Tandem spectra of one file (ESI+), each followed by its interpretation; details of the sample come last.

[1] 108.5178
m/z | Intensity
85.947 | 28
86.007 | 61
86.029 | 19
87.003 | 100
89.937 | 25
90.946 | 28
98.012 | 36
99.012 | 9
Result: Reads as inorganic or metal-containing ion. This scan alone may not settle the call. (p = 0.72). RT = 10.0 min

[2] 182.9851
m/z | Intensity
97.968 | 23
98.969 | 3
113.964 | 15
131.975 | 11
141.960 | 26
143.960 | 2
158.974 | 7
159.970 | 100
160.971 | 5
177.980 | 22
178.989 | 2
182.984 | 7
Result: Reads as inorganic or metal-containing ion. (p = 0.80). RT = 10.0 min

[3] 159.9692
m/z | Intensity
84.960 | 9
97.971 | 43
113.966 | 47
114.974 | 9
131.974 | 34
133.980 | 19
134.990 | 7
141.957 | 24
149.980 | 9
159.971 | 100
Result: Reads as inorganic or metal-containing ion. (p = 0.80). RT = 10.0 min

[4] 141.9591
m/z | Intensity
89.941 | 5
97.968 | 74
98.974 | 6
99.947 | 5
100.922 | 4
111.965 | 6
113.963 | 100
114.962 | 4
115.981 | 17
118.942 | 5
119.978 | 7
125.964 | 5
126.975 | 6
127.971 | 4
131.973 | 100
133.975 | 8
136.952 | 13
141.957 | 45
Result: Reads as inorganic or metal-containing ion. (p = 0.80). RT = 10.0 min

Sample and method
Organism: Homo sapiens
Acquired on: maXis
Preparation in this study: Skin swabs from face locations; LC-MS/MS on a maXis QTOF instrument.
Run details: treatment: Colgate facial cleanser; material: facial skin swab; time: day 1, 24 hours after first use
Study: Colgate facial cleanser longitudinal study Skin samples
